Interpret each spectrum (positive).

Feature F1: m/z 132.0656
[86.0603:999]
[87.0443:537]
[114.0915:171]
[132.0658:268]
Ion C5H10NO3+, likely [M+H]+ of C5H9NO3; structure open. Likely class: Carboxylic acids and derivatives. It comes off at 1.1 min.
Peak assignments: 86.0603 C4H8NO+ | 87.0443 C4H7O2+ | 132.0658 precursor
Candidates for C5H9NO3 [M+H]+, with the chance of each: glutaramic acid, NC(=O)CCCC(=O)O, p=7% | 4-formamidobutanoic acid, O=CNCCCC(=O)O, p=3% | none of these, p=90%

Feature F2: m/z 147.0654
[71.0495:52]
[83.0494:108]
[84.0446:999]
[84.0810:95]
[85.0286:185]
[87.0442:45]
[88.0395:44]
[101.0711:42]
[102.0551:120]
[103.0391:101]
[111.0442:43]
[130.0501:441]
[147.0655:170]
Ion formula C6H11O4+; adduct and structure open. Much of the strong signal is not assigned to this ion. It comes off at 1.2 min.

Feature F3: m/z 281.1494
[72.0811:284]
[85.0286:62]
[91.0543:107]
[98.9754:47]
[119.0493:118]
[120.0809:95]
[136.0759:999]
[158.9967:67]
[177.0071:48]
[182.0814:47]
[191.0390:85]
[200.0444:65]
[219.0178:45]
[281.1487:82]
Tentatively Val-Tyr, CC(C)C(N)C(=O)NC(Cc1ccc(O)cc1)C(=O)O or a related isomer (C14H20N2O4, [M+H]+). It comes off at 1.3 min.
Peak assignments: 72.0811 C4H10N+ | 85.0286 C4H5O2+ | 91.0543 C7H7+ | 119.0493 C8H7O+ | 120.0809 C8H10N+ | 136.0759 C8H10NO+ | 182.0814 C9H12NO3+ | 281.1487 precursor
Candidates for C14H20N2O4 [M+H]+, with the chance of each: Val-Tyr, CC(C)C(N)C(=O)NC(Cc1ccc(O)cc1)C(=O)O, p=21% | Tyrosyl-Valine, CC(C)C(NC(=O)C(N)Cc1ccc(O)cc1)C(=O)O, p=5% | none of these, p=74%

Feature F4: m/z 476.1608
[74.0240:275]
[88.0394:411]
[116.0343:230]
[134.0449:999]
Low-mass fragments fit 116.0343 C4H6NO3+, 88.0394 C3H6NO2+, 74.0240 C2H4NO2+. Candidate ion formulas, none certain: C29H22N3O4+ (95% of fragment height). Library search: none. It comes off at 1.5 min.

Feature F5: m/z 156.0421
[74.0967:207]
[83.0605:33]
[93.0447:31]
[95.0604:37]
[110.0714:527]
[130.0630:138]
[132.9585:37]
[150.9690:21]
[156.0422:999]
Low-mass fragments fit 93.0447 C5H5N2+. No confident formula. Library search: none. It comes off at 1.4 min.

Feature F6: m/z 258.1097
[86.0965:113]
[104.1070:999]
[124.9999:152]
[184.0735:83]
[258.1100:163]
Low-mass fragments fit 104.1070 C5H14NO+, 86.0965 C5H12N+. Candidate ion formulas, none certain: C8H21NO6P+ (89% of fragment height); C10H21KNO4+ (89% of fragment height). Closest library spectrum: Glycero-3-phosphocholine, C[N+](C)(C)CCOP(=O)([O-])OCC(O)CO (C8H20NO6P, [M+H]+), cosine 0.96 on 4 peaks; too weak to name it. It comes off at 1.5 min.

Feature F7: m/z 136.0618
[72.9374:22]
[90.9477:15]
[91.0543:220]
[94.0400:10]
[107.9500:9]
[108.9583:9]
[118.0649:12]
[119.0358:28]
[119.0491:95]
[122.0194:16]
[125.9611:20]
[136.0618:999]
Ion formula C5H6N5+; adduct and structure open. It comes off at 1.5 min.

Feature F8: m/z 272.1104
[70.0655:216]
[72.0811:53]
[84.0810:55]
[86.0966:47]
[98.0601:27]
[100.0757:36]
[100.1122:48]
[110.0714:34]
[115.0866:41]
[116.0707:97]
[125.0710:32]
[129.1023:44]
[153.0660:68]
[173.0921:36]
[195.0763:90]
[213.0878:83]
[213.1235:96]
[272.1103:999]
Ion formula C10H19NNaO6+; adduct and structure open. Another ion of the same compound would help confirm this. It comes off at 1.3 min.

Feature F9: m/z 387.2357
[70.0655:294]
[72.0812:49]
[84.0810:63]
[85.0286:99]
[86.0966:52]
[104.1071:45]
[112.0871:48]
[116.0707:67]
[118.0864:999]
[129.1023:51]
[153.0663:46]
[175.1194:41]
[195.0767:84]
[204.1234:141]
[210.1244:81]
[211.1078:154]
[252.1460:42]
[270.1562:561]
Low-mass fragments fit 129.1023 C6H13N2O+, 118.0864 C5H12NO2+, 116.0707 C5H10NO2+, 86.0966 C5H12N+, 85.0286 C4H5O2+, 84.0810 C5H10N+, 70.0655 C4H8N+. Candidate ion formulas, none certain: C16H31N6O5+ (100% of fragment height). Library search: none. It comes off at 1.2 min.

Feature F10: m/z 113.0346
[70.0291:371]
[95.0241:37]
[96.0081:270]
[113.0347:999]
[M+H]+ of C4H4N2O2; best candidate, uncertain: Uracil, O=c1cc[nH]c(=O)[nH]1. It comes off at 1.3 min.
Peak assignments: 70.0291 C3H4NO+ | 95.0241 C4H3N2O+ | 96.0081 C4H2NO2+ | 113.0347 precursor
Candidates for C4H4N2O2 [M+H]+, with the chance of each: Uracil, O=c1cc[nH]c(=O)[nH]1, p=62% | none of these, p=38%

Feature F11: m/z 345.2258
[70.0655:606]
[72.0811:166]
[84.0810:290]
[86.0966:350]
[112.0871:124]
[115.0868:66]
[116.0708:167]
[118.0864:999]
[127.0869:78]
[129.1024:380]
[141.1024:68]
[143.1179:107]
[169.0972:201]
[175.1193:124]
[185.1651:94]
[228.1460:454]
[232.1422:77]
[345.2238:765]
Ion C14H29N6O4+, likely [M+H]+ of C14H28N6O4; structure open. It comes off at 1.2 min.
Peak assignments: 70.0655 C4H8N+ | 72.0811 C4H10N+ | 84.0810 C5H10N+ | 86.0966 C5H12N+ | 112.0871 C5H10N3+ | 115.0868 C5H11N2O+ | 116.0708 C5H10NO2+ | 118.0864 C5H12NO2+ | 127.0869 C6H11N2O+ | 129.1024 C6H13N2O+ | 141.1024 C7H13N2O+ | 143.1179 C7H15N2O+ | 169.0972 C8H13N2O2+ | 175.1193 C6H15N4O2+ | 185.1651 C10H21N2O+ | 228.1460 C9H18N5O2+ | 345.2238 precursor
Candidates for C14H28N6O4 [M+H]+, with the chance of each: Gly-Arg-Leu, CC(C)CC(NC(=O)C(CCCN=C(N)N)NC(=O)CN)C(=O)O, p=7% | Gly-Arg-Ile, CCC(C)C(NC(=O)C(CCCN=C(N)N)NC(=O)CN)C(=O)O, p=5% | none of these, p=88%

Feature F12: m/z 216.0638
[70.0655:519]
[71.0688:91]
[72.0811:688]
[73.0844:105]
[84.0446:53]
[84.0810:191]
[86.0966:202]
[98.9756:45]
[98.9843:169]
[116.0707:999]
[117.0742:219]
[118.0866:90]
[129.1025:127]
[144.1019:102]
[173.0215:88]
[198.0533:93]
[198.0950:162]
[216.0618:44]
[M+H]+ of C5H14NO6P; best candidate, uncertain: glycerol-3-phosphoethanolamine, NCCOP(=O)(O)OCC(O)CO. The call may need more than this one scan. It comes off at 1.3 min.
Peak assignments: 70.0655 C4H8N+ | 72.0811 C4H10N+ | 84.0446 C4H6NO+ | 84.0810 C5H10N+ | 86.0966 C5H12N+ | 98.9843 H4O4P+ | 116.0707 C5H10NO2+ | 118.0866 C5H12NO2+ | 173.0215 C3H10O6P+ | 198.0533 C5H13NO5P+ | 216.0618 precursor
Candidates for C5H14NO6P [M+H]+, with the chance of each: glycerol-3-phosphoethanolamine, NCCOP(=O)(O)OCC(O)CO, p=53% | none of these, p=47%

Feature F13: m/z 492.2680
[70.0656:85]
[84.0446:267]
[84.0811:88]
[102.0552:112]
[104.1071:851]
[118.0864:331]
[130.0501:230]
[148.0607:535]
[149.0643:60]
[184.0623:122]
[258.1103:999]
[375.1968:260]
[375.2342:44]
Low-mass fragments fit 148.0607 C5H10NO4+, 130.0501 C5H8NO3+, 118.0864 C5H12NO2+, 104.1071 C5H14NO+, 102.0552 C4H8NO2+, 84.0811 C5H10N+, 84.0446 C4H6NO+, 70.0656 C4H8N+. No confident formula. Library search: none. It comes off at 1.2 min.

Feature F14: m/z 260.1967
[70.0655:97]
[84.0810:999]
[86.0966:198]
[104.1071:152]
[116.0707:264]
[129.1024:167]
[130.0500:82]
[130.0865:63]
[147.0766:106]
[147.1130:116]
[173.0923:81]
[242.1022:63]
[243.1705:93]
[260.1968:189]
Likely H-Lys-Leu-OH, CC(C)CC(NC(=O)C(N)CCCCN)C(=O)O or a close isomer (C12H25N3O3, [M+H]+). It comes off at 1.2 min.
Peak assignments: 70.0655 C4H8N+ | 84.0810 C5H10N+ | 86.0966 C5H12N+ | 104.1071 C5H14NO+ | 116.0707 C5H10NO2+ | 129.1024 C6H13N2O+ | 130.0500 C5H8NO3+ | 130.0865 C6H12NO2+ | 147.0766 C5H11N2O3+ | 147.1130 C6H15N2O2+ | 173.0923 C7H13N2O3+ | 243.1705 C12H23N2O3+ | 260.1968 precursor
Candidates for C12H25N3O3 [M+H]+, with the chance of each: Lysyl-Isoleucine, CCC(C)C(NC(=O)C(N)CCCCN)C(=O)O, p=9% | isoleucyl-lysine, CCC(C)C(N)C(=O)NC(CCCCN)C(=O)O, p=5% | H-Lys-Leu-OH, CC(C)CC(NC(=O)C(N)CCCCN)C(=O)O, p=5% | 6-amino-2-(2-aminohexanoylamino)hexanoic acid, CCCCC(N)C(=O)NC(CCCCN)C(=O)O, p=3% | none of these, p=78%

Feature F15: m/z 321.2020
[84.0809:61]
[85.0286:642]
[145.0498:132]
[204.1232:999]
Tentative composition C14H29N2O6+. It comes off at 1.2 min.
Peak assignments: 84.0809 C5H10N+ | 85.0286 C4H5O2+ | 145.0498 C6H9O4+ | 204.1232 C9H18NO4+

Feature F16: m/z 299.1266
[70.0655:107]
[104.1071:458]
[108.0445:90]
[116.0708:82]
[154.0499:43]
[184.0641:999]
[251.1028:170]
Tentative composition C13H19N2O6+. It comes off at 1.2 min.
Peak assignments: 70.0655 C4H8N+ | 104.1071 C5H14NO+ | 108.0445 C6H6NO+ | 116.0708 C5H10NO2+ | 154.0499 C7H8NO3+ | 184.0641 C11H8N2O+• | 251.1028 C12H15N2O4+

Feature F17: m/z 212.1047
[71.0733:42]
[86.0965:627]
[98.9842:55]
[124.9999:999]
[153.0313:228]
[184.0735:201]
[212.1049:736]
Likely 2-[ethoxy(hydroxy)phosphoryl]oxyethyl-trimethylazanium, CCOP(=O)(O)OCC[N+](C)(C)C (C7H19NO4P, [M]+). It comes off at 1.4 min.
Peak assignments: 86.0965 C5H12N+ | 98.9842 H4O4P+ | 124.9999 C2H6O4P+ | 153.0313 C4H10O4P+ | 184.0735 C5H15NO4P+ phosphocholine head group | 212.1049 precursor
Candidates for C7H19NO4P [M]+, with the chance of each: 2-[ethoxy(hydroxy)phosphoryl]oxyethyl-trimethylazanium, CCOP(=O)(O)OCC[N+](C)(C)C, p=77% | none of these, p=23%

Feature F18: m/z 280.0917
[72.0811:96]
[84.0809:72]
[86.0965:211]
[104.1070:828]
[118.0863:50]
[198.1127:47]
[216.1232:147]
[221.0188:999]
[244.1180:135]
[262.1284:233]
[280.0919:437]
[M+Na]+ of C8H20NO6P; best candidate, uncertain: Glycero-3-phosphocholine, C[N+](C)(C)CCOP(=O)([O-])OCC(O)CO. It comes off at 1.4 min.
Peak assignments: 72.0811 C4H10N+ | 84.0809 C5H10N+ | 86.0965 C5H12N+ | 104.1070 C5H14NO+ | 118.0863 C5H12NO2+ | 221.0188 C5H11NaO6P+ | 280.0919 precursor
Candidates for C8H20NO6P [M+Na]+, with the chance of each: Glycero-3-phosphocholine, C[N+](C)(C)CCOP(=O)([O-])OCC(O)CO, p=66% | beta-glycerylphosphocholine, C[N+](C)(C)CCOP(=O)([O-])OC(CO)CO, p=8% | none of these, p=26%

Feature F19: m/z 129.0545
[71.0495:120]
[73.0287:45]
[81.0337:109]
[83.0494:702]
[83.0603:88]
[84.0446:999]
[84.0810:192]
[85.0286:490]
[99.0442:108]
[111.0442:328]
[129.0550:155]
Precursor loses H2O to 111.0442, CH2O to 99.0442, CH2O2 to 83.0494. Low-mass fragments fit 111.0442 C6H7O2+, 99.0442 C5H7O2+, 85.0286 C4H5O2+, 84.0446 C4H6NO+, 83.0603 C4H7N2+, 83.0494 C5H7O+, 81.0337 C5H5O+, 71.0495 C4H7O+. No confident formula. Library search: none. It comes off at 1.2 min.

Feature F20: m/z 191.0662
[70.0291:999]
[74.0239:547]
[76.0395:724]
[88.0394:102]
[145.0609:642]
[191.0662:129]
[M+H]+ of C6H10N2O5; best candidate, uncertain: H-ASP(GLY-OH)-OH, NC(CC(=O)NCC(=O)O)C(=O)O. It comes off at 1.5 min.
Peak assignments: 70.0291 C3H4NO+ | 74.0239 C2H4NO2+ | 76.0395 C2H6NO2+ | 88.0394 C3H6NO2+ | 145.0609 C5H9N2O3+ | 191.0662 precursor
Candidates for C6H10N2O5 [M+H]+, with the chance of each: H-ASP(GLY-OH)-OH, NC(CC(=O)NCC(=O)O)C(=O)O, p=57% | NC(CC(=O)O)C(=O)NCC(=O)O, p=8% | none of these, p=35%

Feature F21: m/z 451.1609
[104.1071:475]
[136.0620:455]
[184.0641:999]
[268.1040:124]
Low-mass fragments fit 136.0620 C5H6N5+, 104.1071 C5H14NO+. No confident formula. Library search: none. It comes off at 1.2 min.

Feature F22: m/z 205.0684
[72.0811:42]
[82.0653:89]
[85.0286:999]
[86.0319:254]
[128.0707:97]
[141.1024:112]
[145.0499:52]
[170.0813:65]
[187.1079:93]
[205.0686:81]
Likely Mannitol, OCC(O)C(O)C(O)C(O)CO or a close isomer (C6H14O6, [M+Na]+). A better scan would help confirm this. It comes off at 1.2 min.
Peak assignments: 85.0286 C4H5O2+ | 145.0499 C6H9O4+ | 205.0686 precursor
Candidates for C6H14O6 [M+Na]+, with the chance of each: Mannitol, OCC(O)C(O)C(O)C(O)CO, p=77% | none of these, p=23%

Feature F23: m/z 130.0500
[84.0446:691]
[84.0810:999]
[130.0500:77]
Ion C5H8NO3+, likely [M+H]+ of C5H7NO3; structure open. Much of the strong signal is not assigned to this ion. It comes off at 1.3 min.

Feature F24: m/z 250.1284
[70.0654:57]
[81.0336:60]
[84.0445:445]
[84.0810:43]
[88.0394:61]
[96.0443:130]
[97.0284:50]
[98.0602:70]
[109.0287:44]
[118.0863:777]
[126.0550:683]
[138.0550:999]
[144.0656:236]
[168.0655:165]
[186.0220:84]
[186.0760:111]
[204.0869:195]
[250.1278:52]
Tentatively CCOC1OC(CO)C(O)C(O)C1NC(C)=O or a related isomer (C10H19NO6, [M+H]+). It comes off at 1.6 min.
Peak assignments: 70.0654 C4H8N+ | 81.0336 C5H5O+ | 84.0445 C4H6NO+ | 84.0810 C5H10N+ | 88.0394 C3H6NO2+ | 96.0443 C5H6NO+ | 97.0284 C5H5O2+ | 98.0602 C5H8NO+ | 109.0287 C6H5O2+ | 118.0863 C5H12NO2+ | 126.0550 C6H8NO2+ | 138.0550 C7H8NO2+ | 144.0656 C6H10NO3+ | 168.0655 C8H10NO3+ | 186.0760 C8H12NO4+ | 204.0869 C8H14NO5+ | 250.1278 precursor
Candidates for C10H19NO6 [M+H]+, with the chance of each: CCOC1OC(CO)C(O)C(O)C1NC(C)=O, p=39% | none of these, p=61%

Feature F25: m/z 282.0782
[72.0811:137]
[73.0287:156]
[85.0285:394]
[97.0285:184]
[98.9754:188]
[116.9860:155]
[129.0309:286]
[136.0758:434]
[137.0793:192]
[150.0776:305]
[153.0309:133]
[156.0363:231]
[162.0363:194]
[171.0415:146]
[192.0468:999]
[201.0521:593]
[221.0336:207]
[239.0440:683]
Low-mass fragments fit 150.0776 C6H8N5+, 136.0758 C8H10NO+, 97.0285 C5H5O2+, 85.0285 C4H5O2+, 73.0287 C3H5O2+, 72.0811 C4H10N+. No confident formula. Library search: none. It comes off at 1.3 min.

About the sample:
Sample origin: Penicillium
Mass spectrometer: Q Exactive
Time: 1 week
Extract: methanol-water (1:1)
Method: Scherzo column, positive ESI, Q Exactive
Material: fungal Mycelia
Title: Tomato Endophyte Positive Mode
